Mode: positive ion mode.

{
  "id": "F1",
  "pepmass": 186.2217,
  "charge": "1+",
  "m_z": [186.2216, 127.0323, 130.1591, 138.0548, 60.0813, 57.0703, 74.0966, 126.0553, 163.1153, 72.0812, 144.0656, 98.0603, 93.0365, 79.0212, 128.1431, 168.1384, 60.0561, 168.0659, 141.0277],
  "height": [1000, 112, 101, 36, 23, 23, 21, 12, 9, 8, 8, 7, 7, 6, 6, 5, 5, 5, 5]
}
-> Neutral losses: C4H8 to 130.1591. The ion is C12H28N+. Class: Organonitrogen compounds. tR 214 s.

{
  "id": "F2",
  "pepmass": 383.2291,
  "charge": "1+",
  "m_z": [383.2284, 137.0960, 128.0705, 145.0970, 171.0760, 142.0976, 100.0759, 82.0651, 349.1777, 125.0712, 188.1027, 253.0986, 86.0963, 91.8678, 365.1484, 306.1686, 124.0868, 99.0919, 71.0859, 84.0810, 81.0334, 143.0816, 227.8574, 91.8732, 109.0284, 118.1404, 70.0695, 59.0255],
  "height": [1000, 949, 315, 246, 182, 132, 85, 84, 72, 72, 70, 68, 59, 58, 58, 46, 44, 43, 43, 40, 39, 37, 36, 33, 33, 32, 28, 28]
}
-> Tentative composition C18H31N4O5+. Another ion of the same compound would help confirm this. tR 217 s.

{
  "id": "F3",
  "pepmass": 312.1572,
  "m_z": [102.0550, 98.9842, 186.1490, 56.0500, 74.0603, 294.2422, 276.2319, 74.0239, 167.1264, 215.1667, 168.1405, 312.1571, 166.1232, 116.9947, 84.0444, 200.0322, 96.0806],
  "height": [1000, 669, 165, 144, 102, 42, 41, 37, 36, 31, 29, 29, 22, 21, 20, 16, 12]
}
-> Small ions: 102.0550 C4H8NO2+, 74.0603 C3H8NO+, 56.0500 C3H6N+. Candidate ion formulas, none certain: C12H27NO6P+, score 0.19. tR 208 s.

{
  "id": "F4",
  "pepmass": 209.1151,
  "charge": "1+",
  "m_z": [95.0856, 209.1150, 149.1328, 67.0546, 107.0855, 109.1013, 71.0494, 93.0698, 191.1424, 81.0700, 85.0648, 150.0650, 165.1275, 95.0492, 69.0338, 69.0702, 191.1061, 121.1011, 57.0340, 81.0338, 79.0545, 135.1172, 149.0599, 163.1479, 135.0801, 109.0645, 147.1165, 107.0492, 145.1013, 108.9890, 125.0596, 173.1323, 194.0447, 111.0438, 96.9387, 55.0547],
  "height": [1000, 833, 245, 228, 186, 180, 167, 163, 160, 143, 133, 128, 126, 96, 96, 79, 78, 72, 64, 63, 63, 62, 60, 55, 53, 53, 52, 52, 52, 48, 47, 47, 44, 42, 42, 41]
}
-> Tentative composition C10H18NaO3+. The call may need more than this one scan. tR 226 s.

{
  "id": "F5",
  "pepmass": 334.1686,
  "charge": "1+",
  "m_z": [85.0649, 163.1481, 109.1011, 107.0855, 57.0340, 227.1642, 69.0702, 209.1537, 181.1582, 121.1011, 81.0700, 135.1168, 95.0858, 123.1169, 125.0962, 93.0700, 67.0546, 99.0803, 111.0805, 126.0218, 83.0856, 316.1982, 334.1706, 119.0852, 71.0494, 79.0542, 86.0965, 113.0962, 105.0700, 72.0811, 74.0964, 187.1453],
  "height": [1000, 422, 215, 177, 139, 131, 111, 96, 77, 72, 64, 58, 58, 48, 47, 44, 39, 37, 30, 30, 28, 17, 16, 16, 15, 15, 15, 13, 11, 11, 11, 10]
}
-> Assigned ions: 163.1481 C12H19+, 109.1011 C8H13+, 107.0855 C8H11+, 85.0649 C5H9O+. Tentative composition C15H28NO5S+. tR 224 s.

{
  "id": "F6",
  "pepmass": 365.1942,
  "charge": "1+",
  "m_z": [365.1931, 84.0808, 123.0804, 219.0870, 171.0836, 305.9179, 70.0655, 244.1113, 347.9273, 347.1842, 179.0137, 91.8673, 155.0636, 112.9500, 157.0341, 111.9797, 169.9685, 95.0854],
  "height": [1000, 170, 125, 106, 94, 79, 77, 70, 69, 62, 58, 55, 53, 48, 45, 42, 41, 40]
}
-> Neutral losses: H2O to 347.1842. Small ions: 123.0804 C8H11O+, 95.0854 C7H11+, 84.0808 C5H10N+, 70.0655 C4H8N+. tR 214 s.

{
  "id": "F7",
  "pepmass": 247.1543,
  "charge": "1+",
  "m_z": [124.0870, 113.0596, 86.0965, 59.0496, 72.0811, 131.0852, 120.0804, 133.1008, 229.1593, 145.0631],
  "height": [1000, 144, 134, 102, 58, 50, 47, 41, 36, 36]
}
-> Small ions: 124.0870 C6H10N3+, 113.0596 C6H9O2+, 86.0965 C5H12N+, 72.0811 C4H10N+, 59.0496 C3H7O+. tR 219 s.

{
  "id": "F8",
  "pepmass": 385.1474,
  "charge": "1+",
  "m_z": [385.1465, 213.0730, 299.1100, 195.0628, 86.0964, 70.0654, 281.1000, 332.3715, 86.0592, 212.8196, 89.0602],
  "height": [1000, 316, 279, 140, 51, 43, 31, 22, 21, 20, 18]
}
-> Small ions: 89.0602 C4H9O2+, 86.0964 C5H12N+, 70.0654 C4H8N+. tR 222 s.

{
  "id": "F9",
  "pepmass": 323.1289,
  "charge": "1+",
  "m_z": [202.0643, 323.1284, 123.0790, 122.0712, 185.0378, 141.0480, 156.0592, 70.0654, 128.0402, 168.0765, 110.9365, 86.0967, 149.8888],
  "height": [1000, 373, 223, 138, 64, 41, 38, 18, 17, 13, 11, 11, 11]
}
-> Tentative composition C20H19O4+. A better scan would help confirm this. tR 222 s.

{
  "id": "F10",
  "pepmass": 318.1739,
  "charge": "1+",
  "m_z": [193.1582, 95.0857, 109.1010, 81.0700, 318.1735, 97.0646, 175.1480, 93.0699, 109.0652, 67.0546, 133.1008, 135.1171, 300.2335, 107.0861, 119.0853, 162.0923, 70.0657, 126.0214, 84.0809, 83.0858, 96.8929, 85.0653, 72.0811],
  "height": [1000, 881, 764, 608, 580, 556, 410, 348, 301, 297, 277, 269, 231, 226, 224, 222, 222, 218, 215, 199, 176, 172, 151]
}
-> C15H28NO4S+; most likely C15H27NO4S as [M+H]+. No structure assigned. tR 228 s.

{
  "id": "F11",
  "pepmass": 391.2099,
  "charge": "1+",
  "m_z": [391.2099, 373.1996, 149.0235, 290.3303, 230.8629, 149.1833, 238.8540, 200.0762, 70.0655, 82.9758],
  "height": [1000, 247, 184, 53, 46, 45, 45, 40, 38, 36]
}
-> Neutral losses: H2O to 373.1996. Small ions: 70.0655 C4H8N+. tR 217 s.

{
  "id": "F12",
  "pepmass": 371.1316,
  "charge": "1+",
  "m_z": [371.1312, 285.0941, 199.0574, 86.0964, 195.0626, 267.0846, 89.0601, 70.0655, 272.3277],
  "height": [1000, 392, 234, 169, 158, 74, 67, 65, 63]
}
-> Small ions: 89.0601 C4H9O2+, 86.0964 C5H12N+, 70.0655 C4H8N+. tR 209 s.

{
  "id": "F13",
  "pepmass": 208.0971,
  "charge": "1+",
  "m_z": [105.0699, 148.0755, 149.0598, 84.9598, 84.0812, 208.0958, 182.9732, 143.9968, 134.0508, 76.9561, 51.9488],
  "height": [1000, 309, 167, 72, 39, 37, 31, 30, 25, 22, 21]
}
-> Neutral losses: C2H4O2 to 148.0755. C11H14NO3+; most likely C11H13NO3 as [M+H]+. No structure assigned. tR 218 s.

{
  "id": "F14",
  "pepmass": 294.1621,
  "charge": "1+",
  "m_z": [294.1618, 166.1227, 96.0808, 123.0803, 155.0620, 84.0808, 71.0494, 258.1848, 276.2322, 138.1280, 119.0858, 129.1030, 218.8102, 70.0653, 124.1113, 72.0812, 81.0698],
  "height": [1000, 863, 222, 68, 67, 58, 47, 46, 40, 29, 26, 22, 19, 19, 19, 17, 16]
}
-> Small ions: 166.1227 C10H16NO+, 123.0803 C8H11O+, 96.0808 C6H10N+, 84.0808 C5H10N+, 71.0494 C4H7O+. Candidate ion formulas, none certain: C17H25ClNO+, score 0.33. tR 216 s.

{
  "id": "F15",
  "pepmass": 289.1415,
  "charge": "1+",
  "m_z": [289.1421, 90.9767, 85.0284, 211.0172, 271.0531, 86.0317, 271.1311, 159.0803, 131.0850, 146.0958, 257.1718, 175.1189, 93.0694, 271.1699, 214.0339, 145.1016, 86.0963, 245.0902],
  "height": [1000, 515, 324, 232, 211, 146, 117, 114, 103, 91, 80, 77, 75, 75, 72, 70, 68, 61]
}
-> Neutral losses: H2O to 271.1311. Small ions: 146.0958 C10H12N+, 145.1016 C11H13+, 131.0850 C10H11+, 93.0694 C7H9+, 85.0284 C4H5O2+. tR 223 s.

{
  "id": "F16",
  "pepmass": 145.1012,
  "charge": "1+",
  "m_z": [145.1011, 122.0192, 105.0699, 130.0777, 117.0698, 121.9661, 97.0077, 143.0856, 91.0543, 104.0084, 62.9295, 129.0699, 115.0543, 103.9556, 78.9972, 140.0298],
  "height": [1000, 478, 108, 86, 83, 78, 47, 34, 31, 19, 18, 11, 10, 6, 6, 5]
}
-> Neutral losses: C2H4 to 117.0698. Assigned ions: 117.0698 C9H9+, 105.0699 C8H9+, 91.0543 C7H7+. The ion is C11H13+. tR 229 s.

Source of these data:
Source given for the study: environmental samples
Acquired on: Q Exactive
Preparation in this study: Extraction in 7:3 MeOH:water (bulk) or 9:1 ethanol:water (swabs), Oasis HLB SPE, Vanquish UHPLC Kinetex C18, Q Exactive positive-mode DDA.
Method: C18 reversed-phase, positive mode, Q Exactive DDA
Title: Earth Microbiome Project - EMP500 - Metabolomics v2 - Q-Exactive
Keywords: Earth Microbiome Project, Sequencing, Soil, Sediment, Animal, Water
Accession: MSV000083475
